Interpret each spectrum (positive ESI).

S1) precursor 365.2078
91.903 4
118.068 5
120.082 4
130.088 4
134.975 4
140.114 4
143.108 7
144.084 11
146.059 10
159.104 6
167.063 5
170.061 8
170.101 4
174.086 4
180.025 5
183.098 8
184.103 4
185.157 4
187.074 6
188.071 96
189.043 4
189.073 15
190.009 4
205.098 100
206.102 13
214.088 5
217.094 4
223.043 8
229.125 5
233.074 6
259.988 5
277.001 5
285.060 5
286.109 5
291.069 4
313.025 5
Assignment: Best ion formula, uncertain: C19H29N2O5+. (p = 0.60). Elutes at 71 s.
Peaks:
- 205.098 C11H13N2O2+
- 188.071 C11H10NO2+
- 187.074 C12H11O2+
- 183.098 C5H15N2O5+
- 170.061 C11H8NO+
- 143.108 C8H15O2+
- 120.082 C8H10N+

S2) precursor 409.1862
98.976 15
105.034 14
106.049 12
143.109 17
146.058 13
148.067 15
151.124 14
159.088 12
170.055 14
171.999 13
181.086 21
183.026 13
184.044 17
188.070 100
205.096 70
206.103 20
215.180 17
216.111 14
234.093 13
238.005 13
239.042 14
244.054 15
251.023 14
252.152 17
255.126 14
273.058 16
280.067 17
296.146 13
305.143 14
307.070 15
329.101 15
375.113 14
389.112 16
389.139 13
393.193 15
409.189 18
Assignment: Tentatively Tryptophan, NC(Cc1c[nH]c2ccccc12)C(=O)O (C11H12N2O2, [2M+H]+). This ion alone may not settle the call. (p = 0.60). Elutes at 74 s.
Peaks:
- 409.189 precursor
- 329.101 C19H13N4O2+
- 307.070 C17H11N2O4+
- 234.093 C16H12NO+
- 205.096 C11H13N2O2+
- 188.070 C11H10NO2+
- 181.086 C10H13O3+
- 170.055 C6H8N3O3+
- 159.088 C5H11N4O2+
- 151.124 C9H15N2+
- 105.034 C7H5O+

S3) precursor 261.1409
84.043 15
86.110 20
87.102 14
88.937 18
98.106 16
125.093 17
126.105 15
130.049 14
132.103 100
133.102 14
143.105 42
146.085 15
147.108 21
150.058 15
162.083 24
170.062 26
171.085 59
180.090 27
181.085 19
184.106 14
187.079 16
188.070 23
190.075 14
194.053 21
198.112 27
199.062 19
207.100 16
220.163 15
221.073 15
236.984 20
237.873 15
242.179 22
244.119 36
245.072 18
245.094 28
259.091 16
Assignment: By mass alone: 133.102 C10H13+. Elutes at 88 s.

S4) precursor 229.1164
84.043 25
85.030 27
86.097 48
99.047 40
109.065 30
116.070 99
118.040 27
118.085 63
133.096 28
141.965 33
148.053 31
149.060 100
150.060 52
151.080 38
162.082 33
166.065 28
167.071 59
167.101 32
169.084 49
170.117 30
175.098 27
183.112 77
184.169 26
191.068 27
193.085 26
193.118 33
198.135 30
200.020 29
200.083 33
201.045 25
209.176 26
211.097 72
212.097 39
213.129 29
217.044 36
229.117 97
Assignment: Best ion formula, uncertain: C10H17N2O4+. A better scan would help confirm this. Elutes at 106 s.

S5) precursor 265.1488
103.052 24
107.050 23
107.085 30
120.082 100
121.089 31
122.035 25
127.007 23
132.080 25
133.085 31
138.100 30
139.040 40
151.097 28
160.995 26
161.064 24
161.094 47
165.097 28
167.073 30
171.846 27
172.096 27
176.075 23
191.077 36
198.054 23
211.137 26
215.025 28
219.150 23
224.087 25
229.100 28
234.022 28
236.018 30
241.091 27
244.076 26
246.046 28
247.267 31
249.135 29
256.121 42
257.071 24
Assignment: By mass alone: 120.082 C8H10N+. Possible markers: 120.082 (phenylalanine immonium). Elutes at 127 s.

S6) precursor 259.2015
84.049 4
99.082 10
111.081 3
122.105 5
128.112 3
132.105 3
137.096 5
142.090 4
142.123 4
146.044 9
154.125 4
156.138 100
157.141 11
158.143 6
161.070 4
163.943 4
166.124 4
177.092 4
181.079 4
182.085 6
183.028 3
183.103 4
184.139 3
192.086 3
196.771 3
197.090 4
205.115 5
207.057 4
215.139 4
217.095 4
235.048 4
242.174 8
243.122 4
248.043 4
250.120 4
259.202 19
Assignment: Best ion formula, uncertain: C13H27N2O3+. (p = 0.50). Elutes at 134 s.
Peaks:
- 259.202 precursor
- 242.174 C13H24NO3+
- 156.138 C9H18NO+
- 142.123 C8H16NO+
- 137.096 C9H13O+
- 99.082 C6H11O+

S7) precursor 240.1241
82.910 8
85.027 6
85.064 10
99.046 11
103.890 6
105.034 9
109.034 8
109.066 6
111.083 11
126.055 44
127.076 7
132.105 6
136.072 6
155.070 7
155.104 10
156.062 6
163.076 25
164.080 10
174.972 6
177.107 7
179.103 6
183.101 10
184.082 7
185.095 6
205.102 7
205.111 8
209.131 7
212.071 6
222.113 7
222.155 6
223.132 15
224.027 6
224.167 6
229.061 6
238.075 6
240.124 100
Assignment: Mass differences fit H2O to 222.113, C5H7NO3 to 111.083. By mass alone: 99.046 C5H7O2+. Elutes at 150 s.

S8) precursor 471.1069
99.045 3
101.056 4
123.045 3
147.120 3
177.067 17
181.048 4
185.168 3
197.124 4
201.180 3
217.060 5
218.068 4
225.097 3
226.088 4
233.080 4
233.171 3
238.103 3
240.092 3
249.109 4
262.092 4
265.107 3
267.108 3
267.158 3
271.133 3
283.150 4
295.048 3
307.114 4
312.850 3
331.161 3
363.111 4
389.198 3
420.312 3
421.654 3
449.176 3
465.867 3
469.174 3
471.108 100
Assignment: Best ion formula, uncertain: C15H31NaO9P3+. This ion alone may not settle the call. (p = 0.51). Elutes at 173 s.
Peaks:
- 471.108 precursor
- 265.107 C9H24NaO3P2+
- 217.060 C7H15NaO4P+
- 123.045 C7H7O2+
- 99.045 C5H7O2+

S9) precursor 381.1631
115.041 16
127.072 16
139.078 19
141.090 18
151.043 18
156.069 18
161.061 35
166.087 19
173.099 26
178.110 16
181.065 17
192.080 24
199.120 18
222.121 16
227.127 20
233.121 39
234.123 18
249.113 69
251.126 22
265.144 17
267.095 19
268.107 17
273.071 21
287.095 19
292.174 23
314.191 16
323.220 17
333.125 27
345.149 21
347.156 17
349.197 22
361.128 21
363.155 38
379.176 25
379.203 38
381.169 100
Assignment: Mass differences fit H2O to 363.155. Elutes at 174 s.

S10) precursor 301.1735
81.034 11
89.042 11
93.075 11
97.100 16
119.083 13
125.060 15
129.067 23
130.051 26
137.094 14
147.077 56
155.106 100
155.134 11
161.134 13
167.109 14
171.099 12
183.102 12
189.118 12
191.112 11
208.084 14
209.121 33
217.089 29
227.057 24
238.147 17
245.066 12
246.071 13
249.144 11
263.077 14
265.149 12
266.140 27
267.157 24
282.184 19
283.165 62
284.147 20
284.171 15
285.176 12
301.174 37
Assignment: Mass differences fit NH3 to 284.147. Candidate ion formulas, none certain: C14H25N2O5+, score 0.60. If right, neutral C14H24N2O5, [M+H]+. If C14H25N2O5+: assigned ions: 283.165 C14H23N2O4+, 266.140 C14H20NO4+, 249.144 C10H21N2O5+, 183.102 C10H15O3+, 161.134 C12H17+, 155.106 C9H15O2+, 147.077 C5H11N2O3+, 130.051 C5H8NO3+, 129.067 C5H9N2O2+, 125.060 C7H9O2+, 119.083 C4H11N2O2+, 97.100 C7H13+, 81.034 C5H5O+. Elutes at 188 s.

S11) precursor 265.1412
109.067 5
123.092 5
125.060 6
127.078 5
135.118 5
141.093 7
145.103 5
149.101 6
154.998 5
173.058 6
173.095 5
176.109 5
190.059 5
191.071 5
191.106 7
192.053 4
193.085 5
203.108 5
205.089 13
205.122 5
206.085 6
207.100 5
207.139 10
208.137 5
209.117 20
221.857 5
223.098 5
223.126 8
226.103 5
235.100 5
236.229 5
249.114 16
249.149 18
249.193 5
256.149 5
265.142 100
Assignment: By mass alone: 135.118 C10H15+, 123.092 C7H11N2+. Elutes at 194 s.

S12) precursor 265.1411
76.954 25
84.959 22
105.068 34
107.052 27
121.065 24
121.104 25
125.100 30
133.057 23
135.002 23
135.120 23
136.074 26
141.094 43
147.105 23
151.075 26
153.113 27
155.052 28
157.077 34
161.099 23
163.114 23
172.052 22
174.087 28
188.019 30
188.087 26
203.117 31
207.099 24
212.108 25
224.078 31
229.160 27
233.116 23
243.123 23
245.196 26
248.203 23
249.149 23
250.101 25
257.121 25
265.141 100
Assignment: Best ion formula, uncertain: C13H22NaO4+. This ion alone may not settle the call. Much of the strong signal is not assigned to this ion. Elutes at 226 s.

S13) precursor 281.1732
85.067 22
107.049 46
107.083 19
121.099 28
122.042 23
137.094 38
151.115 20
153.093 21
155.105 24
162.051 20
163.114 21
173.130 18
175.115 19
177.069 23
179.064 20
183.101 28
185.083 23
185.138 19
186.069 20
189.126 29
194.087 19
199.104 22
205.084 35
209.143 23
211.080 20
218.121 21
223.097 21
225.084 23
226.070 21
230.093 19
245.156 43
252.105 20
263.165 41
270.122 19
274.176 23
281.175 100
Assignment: Best ion formula, uncertain: C16H25O4+. A better scan would help confirm this. Much of the strong signal is not assigned to this ion. Elutes at 236 s.

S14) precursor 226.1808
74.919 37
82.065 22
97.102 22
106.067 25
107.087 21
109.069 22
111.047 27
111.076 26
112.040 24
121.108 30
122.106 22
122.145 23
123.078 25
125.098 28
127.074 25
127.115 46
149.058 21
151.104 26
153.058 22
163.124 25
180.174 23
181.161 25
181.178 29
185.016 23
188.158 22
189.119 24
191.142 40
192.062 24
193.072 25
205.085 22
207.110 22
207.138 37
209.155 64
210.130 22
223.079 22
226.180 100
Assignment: Best ion formula, uncertain: C13H24NO2+. Much of the strong signal is not assigned to this ion. Elutes at 250 s.

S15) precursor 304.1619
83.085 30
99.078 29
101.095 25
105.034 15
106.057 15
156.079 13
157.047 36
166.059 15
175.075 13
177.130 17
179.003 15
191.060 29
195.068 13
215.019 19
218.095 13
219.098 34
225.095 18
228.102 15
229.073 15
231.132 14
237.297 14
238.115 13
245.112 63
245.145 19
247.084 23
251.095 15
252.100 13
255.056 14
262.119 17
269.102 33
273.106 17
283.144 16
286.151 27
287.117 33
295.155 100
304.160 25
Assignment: Mass differences fit H2O to 286.151. By mass alone: 83.085 C6H11+. Elutes at 256 s.

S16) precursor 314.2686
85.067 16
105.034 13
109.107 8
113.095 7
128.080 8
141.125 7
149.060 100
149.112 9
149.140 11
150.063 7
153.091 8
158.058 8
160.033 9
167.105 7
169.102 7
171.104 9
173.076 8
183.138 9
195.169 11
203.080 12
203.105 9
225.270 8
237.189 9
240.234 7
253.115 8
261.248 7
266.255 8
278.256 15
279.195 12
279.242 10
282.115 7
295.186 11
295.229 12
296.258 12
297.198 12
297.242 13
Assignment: Best ion formula, uncertain: C18H36NO3+. Elutes at 293 s.

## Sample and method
Organism: Homo sapiens
Mass spectrometer: maXis (Bruker Daltonics maXis series)
Preparation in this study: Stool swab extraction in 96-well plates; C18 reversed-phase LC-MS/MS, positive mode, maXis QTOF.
Material: human stool
Data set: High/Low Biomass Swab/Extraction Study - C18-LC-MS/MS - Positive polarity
Keywords: HighBiomass, LowBiomass
MassIVE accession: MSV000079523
